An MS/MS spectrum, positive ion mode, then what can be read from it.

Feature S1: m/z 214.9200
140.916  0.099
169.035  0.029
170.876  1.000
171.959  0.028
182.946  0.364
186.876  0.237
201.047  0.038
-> Reads as inorganic or metal-containing ion. Estimated probability 0.80. Retention 1.6 min.

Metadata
Source: Homo sapiens
Instrument: LTQ Orbitrap Velos (Thermo Scientific)
Material: maternal plasma
Data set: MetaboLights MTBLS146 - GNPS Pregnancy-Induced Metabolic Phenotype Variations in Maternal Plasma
